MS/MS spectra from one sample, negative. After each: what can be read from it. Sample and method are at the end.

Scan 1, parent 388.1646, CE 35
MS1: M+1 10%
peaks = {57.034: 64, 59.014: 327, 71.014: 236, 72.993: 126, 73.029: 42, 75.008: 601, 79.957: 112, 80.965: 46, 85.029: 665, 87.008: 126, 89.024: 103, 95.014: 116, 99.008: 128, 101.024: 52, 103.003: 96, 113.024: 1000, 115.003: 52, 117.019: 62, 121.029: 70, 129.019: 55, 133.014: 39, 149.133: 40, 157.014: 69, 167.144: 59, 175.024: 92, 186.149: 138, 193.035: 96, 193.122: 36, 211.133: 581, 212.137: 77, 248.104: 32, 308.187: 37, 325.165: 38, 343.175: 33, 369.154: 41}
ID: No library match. No confident formula. Fragments with one fitting formula: 167.144 C11H19O-, 157.014 C6H5O5-, 129.019 C5H5O4-, 117.019 C4H5O4-, 115.003 C4H3O4-, 113.024 C5H5O3-, 103.003 C3H3O4-, 101.024 C4H5O3-, 99.008 C4H3O3-, 95.014 C5H3O2-, 89.024 C3H5O3-, 87.008 C3H3O3-, 85.029 C4H5O2-, 75.008 C2H3O3-, 72.993 C2HO3-, 71.014 C3H3O2-, 59.014 C2H3O2-, 57.034 C3H5O-. It comes off at 6.9 min.

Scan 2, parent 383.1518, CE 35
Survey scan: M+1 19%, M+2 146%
peaks = {57.034: (103, "C3H5O-"), 59.014: (421, "C2H3O2-"), 71.014: (178, "C3H3O2-"), 71.050: (83, "C4H7O-"), 72.993: (143, "C2HO3-"), 73.029: (57, "C3H5O2-"), 75.009: (197, "C2H3O3-"), 85.029: (633, "C4H5O2-"), 87.008: (61, "C3H3O3-"), 89.024: (93, "C3H5O3-"), 95.013: (159, "C5H3O2-"), 96.960: (343, "HO4S-"), 98.956: 82, 99.008: (132, "C4H3O3-"), 101.024: (40, "C4H5O3-"), 103.003: (118, "C3H3O4-"), 113.024: (1000, "C5H5O3-"), 114.028: 62, 115.003: (59, "C4H3O4-"), 117.019: (89, "C4H5O4-"), 129.019: (83, "C5H5O4-"), 131.035: (50, "C5H7O4-"), 133.014: (49, "C4H5O5-"), 165.128: (130, "C11H17O-"), 175.024: (72, "C6H7O6-"), 191.107: 32, 193.035: 117, 209.118: (598, "C12H17O3-"), 210.121: 66, 355.158: (196, "C18H27O5S- (loss of CO)"), 356.160: 35}
ID: C19H27O6S-; most likely C19H28O6S as [M-H]-. No structure assigned. Class: Steroids and steroid derivatives. A better scan would help confirm this. (p = 0.91). It comes off at 6.9 min.
Structure candidates for C19H28O6S [M-H]-, most likely first: 3beta-sulfooxy-16alpha-hydroxy-androst-5-en-17-one, CC12CCC3C(CC=C4CC(OS(=O)(=O)O)CCC43C)C1CC(O)C2=O, p=0.20; CC12CCC3C(C(O)C=C4CC(OS(=O)(=O)O)CCC43C)C1CCC2=O, p=0.06; CC12CCC3C(CC=C4CC(O)(OS(=O)(=O)O)CCC43C)C1CCC2=O, p=0.05; 11-ketoetiocholanolone sulfate, CC12CC(=O)C3C(CCC4CC(OS(=O)(=O)O)CCC43C)C1CCC2=O, p=0.05; 19-hydroxy-17-oxoandrost-5-en-3-yl sulfuric acid, CC12CCC3C(CC=C4CC(OS(=O)(=O)O)CCC43CO)C1CCC2=O, p=0.04; something else, p=0.60

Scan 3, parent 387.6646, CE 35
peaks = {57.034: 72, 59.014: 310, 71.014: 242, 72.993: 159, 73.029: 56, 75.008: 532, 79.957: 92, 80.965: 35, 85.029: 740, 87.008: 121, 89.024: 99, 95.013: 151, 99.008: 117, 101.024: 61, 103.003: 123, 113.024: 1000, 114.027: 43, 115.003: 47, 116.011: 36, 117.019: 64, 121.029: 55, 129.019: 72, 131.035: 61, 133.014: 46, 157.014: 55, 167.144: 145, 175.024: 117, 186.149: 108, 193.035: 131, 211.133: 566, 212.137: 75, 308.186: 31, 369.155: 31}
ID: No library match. No confident formula. Fragments with one fitting formula: 167.144 C11H19O-, 157.014 C6H5O5-, 131.035 C5H7O4-, 117.019 C4H5O4-, 113.024 C5H5O3-, 103.003 C3H3O4-, 101.024 C4H5O3-, 99.008 C4H3O3-, 95.013 C5H3O2-, 89.024 C3H5O3-, 87.008 C3H3O3-, 85.029 C4H5O2-, 75.008 C2H3O3-, 73.029 C3H5O2-, 72.993 C2HO3-, 71.014 C3H3O2-, 59.014 C2H3O2-, 57.034 C3H5O-. It comes off at 7.0 min.

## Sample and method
MS platform: Thermo Orbitrap Exploris 480
Sample metadata: run type: pooled QC; material: Urine; sample source: Solvent Mixture; chromatography: Reversed phase; ACQUITY UPLC HSS C18 (100 x 2.1mm,1.8um)
Study: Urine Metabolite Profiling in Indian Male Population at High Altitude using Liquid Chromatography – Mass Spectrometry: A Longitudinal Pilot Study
